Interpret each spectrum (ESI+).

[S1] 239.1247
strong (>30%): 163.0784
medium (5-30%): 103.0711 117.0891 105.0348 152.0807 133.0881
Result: Best ion formula, uncertain: C13H19O4+. This scan alone may not settle the call. Much of the strong signal is not assigned to this ion. Eluted at 8.5 min.

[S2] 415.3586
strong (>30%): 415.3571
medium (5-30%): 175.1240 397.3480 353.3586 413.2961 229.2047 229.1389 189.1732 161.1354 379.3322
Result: Best ion formula, uncertain: C28H47O2+. This scan alone may not settle the call. Much of the strong signal is not assigned to this ion. Eluted at 8.3 min.

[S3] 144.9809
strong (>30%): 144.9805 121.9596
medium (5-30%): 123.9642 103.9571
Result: Best ion formula, uncertain: C2H7ClO3P+. Much of the strong signal is not assigned to this ion. Eluted at 8.7 min.

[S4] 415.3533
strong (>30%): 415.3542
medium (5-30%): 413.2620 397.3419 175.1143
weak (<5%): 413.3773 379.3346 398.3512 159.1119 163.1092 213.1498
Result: Best ion formula, uncertain: C28H47O2+. This scan alone may not settle the call. Eluted at 8.4 min.

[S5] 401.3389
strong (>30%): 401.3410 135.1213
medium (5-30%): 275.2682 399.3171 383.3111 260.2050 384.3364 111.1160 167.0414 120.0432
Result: Best ion formula, uncertain: C27H45O2+. This scan alone may not settle the call. Much of the strong signal is not assigned to this ion. Eluted at 8.6 min.

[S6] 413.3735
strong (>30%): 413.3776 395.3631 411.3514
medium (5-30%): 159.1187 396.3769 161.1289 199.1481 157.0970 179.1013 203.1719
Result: Ion formula C29H49O+; adduct and structure open. This scan alone may not settle the call. Eluted at 8.5 min.

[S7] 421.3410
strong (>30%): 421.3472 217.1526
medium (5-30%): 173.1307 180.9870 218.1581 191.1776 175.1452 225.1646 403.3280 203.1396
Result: Best ion formula, uncertain: C30H45O+. This scan alone may not settle the call. Eluted at 8.7 min.

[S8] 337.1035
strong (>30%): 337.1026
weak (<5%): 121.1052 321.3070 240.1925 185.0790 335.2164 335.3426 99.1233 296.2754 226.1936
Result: Best ion formula, uncertain: C18H18NaO5+. This ion alone may not settle the call. Eluted at 8.6 min.

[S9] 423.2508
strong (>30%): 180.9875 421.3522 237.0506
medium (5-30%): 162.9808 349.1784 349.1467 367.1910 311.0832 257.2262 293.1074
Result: Best ion formula, uncertain: C20H40O7P+. This scan alone may not settle the call. Much of the strong signal is not assigned to this ion. Eluted at 8.8 min.

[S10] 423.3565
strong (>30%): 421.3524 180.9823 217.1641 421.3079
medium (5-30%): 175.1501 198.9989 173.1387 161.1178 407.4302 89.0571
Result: Best ion formula, uncertain: C30H47O+. This scan alone may not settle the call. Much of the strong signal is not assigned to this ion. Eluted at 8.6 min.

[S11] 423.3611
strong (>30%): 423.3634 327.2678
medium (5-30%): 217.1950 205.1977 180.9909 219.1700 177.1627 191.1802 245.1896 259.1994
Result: Best ion formula, uncertain: C30H47O+. Eluted at 8.4 min.

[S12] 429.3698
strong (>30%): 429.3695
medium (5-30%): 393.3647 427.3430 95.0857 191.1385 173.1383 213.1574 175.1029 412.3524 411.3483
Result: Best ion formula, uncertain: C29H49O2+. This scan alone may not settle the call. Eluted at 8.7 min.

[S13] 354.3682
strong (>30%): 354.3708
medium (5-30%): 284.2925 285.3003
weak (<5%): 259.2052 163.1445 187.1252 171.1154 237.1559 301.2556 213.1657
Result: Best ion formula, uncertain: C23H48NO+. This scan alone may not settle the call. Eluted at 8.7 min.

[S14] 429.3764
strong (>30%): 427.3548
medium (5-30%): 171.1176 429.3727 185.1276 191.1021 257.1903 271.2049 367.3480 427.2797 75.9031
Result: Best ion formula, uncertain: C29H49O2+. This scan alone may not settle the call. Much of the strong signal is not assigned to this ion. Eluted at 8.4 min.

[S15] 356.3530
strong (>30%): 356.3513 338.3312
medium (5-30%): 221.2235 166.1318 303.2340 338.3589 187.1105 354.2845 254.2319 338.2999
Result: Best ion formula, uncertain: C22H46NO2+. This scan alone may not settle the call. Eluted at 8.4 min.

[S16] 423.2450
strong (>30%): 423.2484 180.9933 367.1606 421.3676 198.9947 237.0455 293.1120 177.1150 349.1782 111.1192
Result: Best ion formula, uncertain: C20H40O7P+. This scan alone may not settle the call. Much of the strong signal is not assigned to this ion. Eluted at 8.9 min.

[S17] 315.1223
strong (>30%): 149.0592 [C9H9O2+]
medium (5-30%): 149.0031 312.3125 295.2232
Result: Likely formula C18H18O5 ([M+H]+, ion C18H19O5+). (p = 0.71). Eluted at 8.7 min.
Structure candidates for C18H18O5 [M+H]+, most likely first: Diethylene glycol dibenzoate, O=C(OCCOCCOC(=O)c1ccccc1)c1ccccc1, p=0.29; something else, p=0.71

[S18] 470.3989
strong (>30%): 429.3752 [C29H49O2+ (C2H3N lost)]
medium (5-30%): 430.3761 411.3493 412.3474 357.3149 [C25H41O+] 253.2048 217.1554 215.1640 221.1473 163.1492 [C12H19+]
Result: Best ion formula, uncertain: C31H52NO2+. This ion alone may not settle the call. (p = 0.64). Eluted at 8.8 min.

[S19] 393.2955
strong (>30%): 393.2961 149.0247 [C8H5O3+]
medium (5-30%): 167.0340 [C8H7O4+] 113.1306 150.0238 279.1239 145.1023 [C11H13+] 159.1104 201.1692 161.1369
Result: Best ion formula, uncertain: C24H41O4+. This scan alone may not settle the call. (p = 0.84). Eluted at 8.4 min.

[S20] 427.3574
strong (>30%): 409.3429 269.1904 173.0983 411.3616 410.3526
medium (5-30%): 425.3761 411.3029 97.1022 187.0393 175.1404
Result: Best ion formula, uncertain: C29H47O2+. Eluted at 8.7 min.

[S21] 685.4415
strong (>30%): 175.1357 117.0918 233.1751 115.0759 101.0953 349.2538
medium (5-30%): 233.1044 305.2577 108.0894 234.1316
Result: Best ion formula, uncertain: C42H63NaO4P+. This ion alone may not settle the call. Eluted at 8.8 min.

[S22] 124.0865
strong (>30%): 124.0863 [C6H10N3+ precursor]
medium (5-30%): 83.0590 [C4H7N2+ (C2H3N lost)]
weak (<5%): 83.0450
Result: Best ion formula, uncertain: C6H10N3+. May be an in-source fragment. (p = 0.68). Eluted at 8.6 min.

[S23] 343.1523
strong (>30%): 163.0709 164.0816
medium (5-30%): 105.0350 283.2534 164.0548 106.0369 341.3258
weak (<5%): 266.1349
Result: Ion formula C20H23O5+; adduct and structure open. This scan alone may not settle the call. Much of the strong signal is not assigned to this ion. Eluted at 8.6 min.

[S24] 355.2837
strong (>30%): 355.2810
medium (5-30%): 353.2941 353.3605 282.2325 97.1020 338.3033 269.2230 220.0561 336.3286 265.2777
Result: Best ion formula, uncertain: C21H39O4+. This scan alone may not settle the call. Eluted at 8.7 min.

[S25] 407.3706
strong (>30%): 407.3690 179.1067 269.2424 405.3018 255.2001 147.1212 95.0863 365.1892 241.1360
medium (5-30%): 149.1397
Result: Low-mass fragments fit 149.1397 C5H17N4O+, 95.0863 C7H11+. No confident formula. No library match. Eluted at 8.3 min.

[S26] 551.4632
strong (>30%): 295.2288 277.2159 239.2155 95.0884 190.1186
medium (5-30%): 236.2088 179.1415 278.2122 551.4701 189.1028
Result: Best ion formula, uncertain: C34H63O5+. This scan alone may not settle the call. Much of the strong signal is not assigned to this ion. Eluted at 8.4 min.

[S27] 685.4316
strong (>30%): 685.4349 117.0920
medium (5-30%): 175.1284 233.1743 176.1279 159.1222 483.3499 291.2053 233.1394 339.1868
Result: Best ion formula, uncertain: C42H63NaO4P+. This ion alone may not settle the call. Eluted at 8.8 min.

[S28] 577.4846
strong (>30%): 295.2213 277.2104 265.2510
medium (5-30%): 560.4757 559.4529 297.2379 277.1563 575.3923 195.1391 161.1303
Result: Ion formula C36H65O5+; adduct and structure open. This scan alone may not settle the call. Much of the strong signal is not assigned to this ion. Eluted at 8.5 min.

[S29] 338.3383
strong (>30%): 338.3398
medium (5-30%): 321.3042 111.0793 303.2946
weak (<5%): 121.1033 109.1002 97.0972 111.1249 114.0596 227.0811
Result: Best ion formula, uncertain: C22H44NO+. This scan alone may not settle the call. Eluted at 8.4 min.

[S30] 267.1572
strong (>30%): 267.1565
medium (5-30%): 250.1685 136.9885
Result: Best ion formula, uncertain: C15H23O4+. This scan alone may not settle the call. Eluted at 8.6 min.

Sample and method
Sample origin: Homo sapiens
MS platform: maXis
Run details: treatment: decomposition of donor body outdoors; method: reverse phase C18, positive ESI, maXis II; material: skin swab; clinical group: deceased; extract: 80% methanol
Title: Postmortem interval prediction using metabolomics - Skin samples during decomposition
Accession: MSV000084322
